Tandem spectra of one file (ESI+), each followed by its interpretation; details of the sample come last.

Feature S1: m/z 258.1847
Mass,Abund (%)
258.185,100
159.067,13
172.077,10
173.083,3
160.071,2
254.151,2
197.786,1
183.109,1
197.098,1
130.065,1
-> Composition C17H24NO+; not identified further. This scan alone may not settle the call. Observed at 5.0 min.

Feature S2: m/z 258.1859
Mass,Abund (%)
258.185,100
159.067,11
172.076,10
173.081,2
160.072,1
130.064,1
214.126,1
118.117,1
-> [M+H]+ of C17H23NO; best candidate, uncertain: 2-n-octyl-4-hydroxyquinoline, CCCCCCCCc1cc(=O)c2ccccc2[nH]1. Likely class: Quinolines and derivatives. Observed at 5.0 min.
Peak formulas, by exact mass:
m/z 159.067 C10H9NO+•
m/z 172.076 C11H10NO+ (C6H14 lost)
m/z 258.185 precursor
Chance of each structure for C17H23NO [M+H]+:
2-n-octyl-4-hydroxyquinoline, CCCCCCCCc1cc(=O)c2ccccc2[nH]1: 0.62
2-(6-methylheptyl)-1H-quinolin-4-one, CC(C)CCCCCc1cc(=O)c2ccccc2[nH]1: 0.05
2-(4-methylheptyl)-1H-quinolin-4-one, CCCC(C)CCCc1cc(=O)c2ccccc2[nH]1: 0.04
none of these: 0.29

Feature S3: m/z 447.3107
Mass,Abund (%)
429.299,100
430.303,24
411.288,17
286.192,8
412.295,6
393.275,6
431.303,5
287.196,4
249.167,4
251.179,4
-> Composition C27H43O5+; not identified further. This scan alone may not settle the call. Observed at 5.1 min.
Peak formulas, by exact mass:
m/z 411.288 C27H39O3+ (2 H2O lost)
m/z 429.299 C27H41O4+ (H2O lost)
Chance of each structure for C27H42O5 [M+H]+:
CC(CCC(=O)O)C1CCC2(C)C3C(=O)CC4C(C)(C)C(O)CCC4(C)C3C(=O)CC12C: 0.12
CC1CCC2(OC1)OC1CC3C4CCC5CC(O)CCC5(C)C4C(=O)C(O)C3(C)C1C2C: 0.09
none of these: 0.79

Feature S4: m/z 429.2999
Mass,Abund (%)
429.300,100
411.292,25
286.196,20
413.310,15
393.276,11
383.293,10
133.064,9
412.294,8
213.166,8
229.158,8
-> Composition C27H41O4+; not identified further. Observed at 5.1 min.

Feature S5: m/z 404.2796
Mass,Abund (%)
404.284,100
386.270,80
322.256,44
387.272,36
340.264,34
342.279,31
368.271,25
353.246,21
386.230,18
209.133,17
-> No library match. No confident formula. Losses from the precursor: CH2O2 + H2O to 340.264. Observed at 5.1 min.

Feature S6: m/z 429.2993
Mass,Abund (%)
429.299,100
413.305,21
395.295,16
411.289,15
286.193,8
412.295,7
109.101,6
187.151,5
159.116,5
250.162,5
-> Composition C27H41O4+; not identified further. Observed at 5.1 min.

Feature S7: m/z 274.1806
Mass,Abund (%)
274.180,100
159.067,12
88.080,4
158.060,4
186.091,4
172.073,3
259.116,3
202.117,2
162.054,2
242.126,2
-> Likely formula C17H23NO2 ([M+H]+, ion C17H24NO2+). Observed at 5.1 min.

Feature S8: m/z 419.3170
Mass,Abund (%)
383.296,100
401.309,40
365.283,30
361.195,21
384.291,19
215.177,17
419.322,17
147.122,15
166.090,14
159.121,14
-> Composition C26H43O4+; not identified further. This scan alone may not settle the call. Much of the strong signal is not assigned to this ion. Observed at 5.1 min.

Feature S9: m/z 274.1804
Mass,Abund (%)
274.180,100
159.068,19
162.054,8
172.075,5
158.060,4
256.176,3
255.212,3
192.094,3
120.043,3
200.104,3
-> Likely formula C17H23NO2 ([M+H]+, ion C17H24NO2+). Likely class: Quinolines and derivatives. Observed at 5.1 min.
Peak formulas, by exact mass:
m/z 158.060 C10H8NO+
m/z 159.068 C10H9NO+•
m/z 162.054 C9H8NO2+
m/z 172.075 C11H10NO+
m/z 274.180 precursor
Chance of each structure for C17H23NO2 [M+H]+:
2-(8-hydroxyoctyl)-1H-quinolin-4-one, O=c1cc(CCCCCCCCO)[nH]c2ccccc12: 0.31
2-heptyl-1-methoxy-4(1H)-quinolinone, CCCCCCCc1cc(=O)c2ccccc2n1OC: 0.08
none of these: 0.61

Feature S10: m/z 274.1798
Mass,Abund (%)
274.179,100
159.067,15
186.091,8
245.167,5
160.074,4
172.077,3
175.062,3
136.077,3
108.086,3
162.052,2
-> Likely formula C17H23NO2 ([M+H]+, ion C17H24NO2+). Observed at 5.1 min.

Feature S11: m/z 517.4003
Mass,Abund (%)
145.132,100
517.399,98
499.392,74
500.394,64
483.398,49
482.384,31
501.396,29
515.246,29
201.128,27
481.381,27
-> Ion formula probably C31H53N2O4+. Observed at 5.1 min.

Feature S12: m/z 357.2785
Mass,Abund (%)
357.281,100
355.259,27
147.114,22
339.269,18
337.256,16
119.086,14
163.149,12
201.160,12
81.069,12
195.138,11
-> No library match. No confident formula. Observed at 5.1 min.

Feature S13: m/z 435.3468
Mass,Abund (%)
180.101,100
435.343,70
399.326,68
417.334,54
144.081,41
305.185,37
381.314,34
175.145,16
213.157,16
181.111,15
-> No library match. No confident formula. Losses from the precursor: H2O to 417.334, 2 H2O to 399.326, 3 H2O to 381.314. Observed at 5.1 min.

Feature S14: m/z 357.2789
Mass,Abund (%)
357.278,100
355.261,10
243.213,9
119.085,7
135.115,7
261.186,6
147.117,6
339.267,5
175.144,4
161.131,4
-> Composition C24H37O2+; not identified further. Observed at 5.1 min.

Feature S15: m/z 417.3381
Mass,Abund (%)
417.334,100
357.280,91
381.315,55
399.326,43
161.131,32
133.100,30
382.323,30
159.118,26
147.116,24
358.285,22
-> Composition C27H45O3+; not identified further. This scan alone may not settle the call. Observed at 5.1 min.

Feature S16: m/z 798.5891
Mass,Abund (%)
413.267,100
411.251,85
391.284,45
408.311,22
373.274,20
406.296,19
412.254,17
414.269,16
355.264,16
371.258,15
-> Ion formula probably C48H80NO8+. Another ion of the same compound would help confirm this. Observed at 5.2 min.
Peak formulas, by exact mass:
m/z 371.258 C24H35O3+
m/z 373.274 C24H37O3+
m/z 391.284 C24H39O4+
m/z 408.311 C24H42NO4+
m/z 411.251 C26H35O4+
m/z 413.267 C26H37O4+

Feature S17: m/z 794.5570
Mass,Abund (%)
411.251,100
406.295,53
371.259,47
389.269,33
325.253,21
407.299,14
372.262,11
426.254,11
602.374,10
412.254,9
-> Ion formula probably C48H76NO8+. Another ion of the same compound would help confirm this. Observed at 5.2 min.
Peak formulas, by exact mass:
m/z 325.253 C23H33O+
m/z 371.259 C24H35O3+
m/z 389.269 C24H37O4+
m/z 406.295 C24H40NO4+
m/z 411.251 C26H35O4+
m/z 426.254 C30H34O2+•

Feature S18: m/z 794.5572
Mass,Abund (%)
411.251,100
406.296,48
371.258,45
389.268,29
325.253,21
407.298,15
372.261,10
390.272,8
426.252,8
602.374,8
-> Ion formula probably C48H76NO8+. Another ion of the same compound would help confirm this. Observed at 5.3 min.
Peak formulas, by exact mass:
m/z 325.253 C23H33O+
m/z 371.258 C24H35O3+
m/z 389.268 C24H37O4+
m/z 406.296 C24H40NO4+
m/z 411.251 C26H35O4+

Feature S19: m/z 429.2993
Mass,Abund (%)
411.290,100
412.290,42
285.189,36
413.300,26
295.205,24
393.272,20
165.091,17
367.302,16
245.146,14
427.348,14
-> Composition C27H41O4+; not identified further. Observed at 5.3 min.

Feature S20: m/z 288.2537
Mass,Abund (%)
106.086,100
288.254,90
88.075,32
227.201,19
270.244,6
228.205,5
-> Likely Lauryl diethanolamide, CCCCCCCCCCCC(=O)N(CCO)CCO or a close isomer (C16H33NO3, [M+H]+). Likely class: Fatty Acyls. This scan alone may not settle the call. Observed at 5.3 min.
Peak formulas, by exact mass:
m/z 88.075 C4H10NO+
m/z 106.086 C4H12NO2+
m/z 288.254 precursor
Chance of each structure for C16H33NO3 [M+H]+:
Lauryl diethanolamide, CCCCCCCCCCCC(=O)N(CCO)CCO: 0.35
none of these: 0.65

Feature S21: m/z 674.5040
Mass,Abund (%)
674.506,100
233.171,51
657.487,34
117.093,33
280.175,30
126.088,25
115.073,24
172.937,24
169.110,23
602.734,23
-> Ion formula probably C33H72NO12+. This scan alone may not settle the call. Much of the strong signal is not assigned to this ion. Observed at 5.4 min.

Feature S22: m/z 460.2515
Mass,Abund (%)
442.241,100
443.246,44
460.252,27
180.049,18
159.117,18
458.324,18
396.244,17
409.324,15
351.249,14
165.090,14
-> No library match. No confident formula. Losses from the precursor: H2O to 442.241. Observed at 5.4 min.

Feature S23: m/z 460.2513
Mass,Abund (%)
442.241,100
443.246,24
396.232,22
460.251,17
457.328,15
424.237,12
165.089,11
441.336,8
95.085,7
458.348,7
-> Ion formula probably C26H38NO4S+. Observed at 5.4 min.
Peak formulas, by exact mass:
m/z 95.085 C7H11+
m/z 396.232 C22H36O4S+•
m/z 442.241 C26H36NO3S+ (H2O lost)
m/z 460.251 precursor

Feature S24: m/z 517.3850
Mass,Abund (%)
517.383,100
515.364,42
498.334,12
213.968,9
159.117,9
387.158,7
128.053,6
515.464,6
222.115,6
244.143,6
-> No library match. No confident formula. Small ions: 159.117 C12H15+. Observed at 5.4 min.

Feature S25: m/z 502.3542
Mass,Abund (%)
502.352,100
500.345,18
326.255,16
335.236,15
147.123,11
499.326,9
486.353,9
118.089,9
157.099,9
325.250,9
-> Ion formula probably C30H48NO5+. This scan alone may not settle the call. Observed at 5.4 min.

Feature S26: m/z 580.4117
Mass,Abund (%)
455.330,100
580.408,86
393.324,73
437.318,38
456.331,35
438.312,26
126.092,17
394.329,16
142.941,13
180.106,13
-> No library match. No confident formula. Observed at 5.5 min.

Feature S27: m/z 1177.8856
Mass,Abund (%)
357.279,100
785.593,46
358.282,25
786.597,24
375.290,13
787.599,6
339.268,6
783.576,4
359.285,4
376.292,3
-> Ion formula probably C71H122N2O9P+. This scan alone may not settle the call. Observed at 5.5 min.
Peak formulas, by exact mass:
m/z 339.268 C24H35O+
m/z 357.279 C24H37O2+
m/z 786.597 C44H85NO8P+

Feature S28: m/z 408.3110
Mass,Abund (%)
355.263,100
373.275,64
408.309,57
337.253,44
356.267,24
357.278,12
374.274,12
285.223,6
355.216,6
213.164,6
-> [M+NH4]+ of C24H38O4; best candidate, uncertain: 3a,7k-chenodeoxy-cholic-acid, CC(CCC(=O)O)C1CCC2C3C(=O)CC4CC(O)CCC4(C)C3CCC12C. Likely class: Steroids and steroid derivatives. This scan alone may not settle the call. Observed at 5.5 min.
Peak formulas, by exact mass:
m/z 213.164 C16H21+
m/z 337.253 C24H33O+ (H9NO3 lost)
m/z 355.263 C24H35O2+ (2 H2O + NH3 lost)
m/z 408.309 precursor
Chance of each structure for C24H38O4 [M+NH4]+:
3a,7k-chenodeoxy-cholic-acid, CC(CCC(=O)O)C1CCC2C3C(=O)CC4CC(O)CCC4(C)C3CCC12C: 0.54
7alpha-hydroxy-3-oxo-5beta-cholan-24-oate, CC(CCC(=O)O)C1CCC2C3C(O)CC4CC(=O)CCC4(C)C3CCC12C: 0.11
Apocholic acid, CC(CCC(=O)O)C1CCC2=C3CCC4CC(O)CCC4(C)C3CC(O)C21C: 0.03
none of these: 0.32

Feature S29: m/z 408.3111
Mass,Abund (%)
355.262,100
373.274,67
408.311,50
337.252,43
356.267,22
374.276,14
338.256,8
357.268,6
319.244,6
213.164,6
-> Composition C24H42NO4+; not identified further. Likely class: Steroids and steroid derivatives. This scan alone may not settle the call. Observed at 5.5 min.
Peak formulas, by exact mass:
m/z 213.164 C16H21+
m/z 337.252 C24H33O+ (H9NO3 lost)
m/z 355.262 C24H35O2+ (2 H2O + NH3 lost)
m/z 373.274 C24H37O3+ (H2O + NH3 lost)
m/z 408.311 precursor
Chance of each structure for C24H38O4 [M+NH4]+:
3a,7k-chenodeoxy-cholic-acid, CC(CCC(=O)O)C1CCC2C3C(=O)CC4CC(O)CCC4(C)C3CCC12C: 0.24
7alpha-hydroxy-3-oxo-5beta-cholan-24-oate, CC(CCC(=O)O)C1CCC2C3C(O)CC4CC(=O)CCC4(C)C3CCC12C: 0.19
12alpha-hydroxy-3-oxo-5beta-cholan-24-oate, CC(CCC(=O)O)C1CCC2C3CCC4CC(=O)CCC4(C)C3CC(O)C12C: 0.06
CC(CCC(=O)O)C1CCC2C3CC(=O)C4CC(O)CCC4(C)C3CCC12C: 0.05
12-Ketolithocholic acid, CC(CCC(=O)O)C1CCC2C3CCC4CC(O)CCC4(C)C3CC(=O)C12C: 0.03
none of these: 0.43

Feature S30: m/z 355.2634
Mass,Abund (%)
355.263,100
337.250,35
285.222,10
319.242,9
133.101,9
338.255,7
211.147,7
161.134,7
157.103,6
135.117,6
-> Composition C24H35O2+; not identified further. Possibly formed in the source. Observed at 5.5 min.

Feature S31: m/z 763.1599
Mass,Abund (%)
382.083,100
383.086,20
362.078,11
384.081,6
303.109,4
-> Tentatively celecoxib, Cc1ccc(-c2cc(C(F)(F)F)nn2-c2ccc(S(N)(=O)=O)cc2)cc1 or a related isomer (C17H14F3N3O2S, [2M+H]+). Another ion of the same compound would help confirm this. Observed at 5.6 min.

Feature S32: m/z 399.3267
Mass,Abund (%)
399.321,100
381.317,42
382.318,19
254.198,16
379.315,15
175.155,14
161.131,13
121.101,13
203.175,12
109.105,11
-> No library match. No confident formula. Small ions: 121.101 C9H13+. Observed at 5.7 min.

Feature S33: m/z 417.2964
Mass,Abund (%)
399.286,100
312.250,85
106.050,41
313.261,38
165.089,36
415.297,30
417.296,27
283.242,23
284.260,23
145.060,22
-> Ion formula probably C21H41N2O6+. This scan alone may not settle the call. Observed at 5.7 min.

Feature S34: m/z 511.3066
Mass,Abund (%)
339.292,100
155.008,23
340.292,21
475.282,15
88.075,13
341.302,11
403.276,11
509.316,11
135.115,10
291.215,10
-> Ion formula probably C28H47O6S+. This scan alone may not settle the call. Observed at 5.8 min.

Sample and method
Organism or sample type: Homo sapiens
Mass spectrometer: maXis impact HD
Study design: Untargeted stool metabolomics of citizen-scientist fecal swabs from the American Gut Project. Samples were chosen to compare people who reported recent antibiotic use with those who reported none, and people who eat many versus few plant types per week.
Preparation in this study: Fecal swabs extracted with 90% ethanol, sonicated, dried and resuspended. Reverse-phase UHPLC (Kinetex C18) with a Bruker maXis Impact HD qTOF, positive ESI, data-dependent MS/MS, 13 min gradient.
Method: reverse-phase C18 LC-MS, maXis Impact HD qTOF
Extract: 90% ethanol-water
Material: stool (fecal swab)
Title: American Gut Phase 1 - Metabolomics
Tags: human, stool, fecal, metabolome
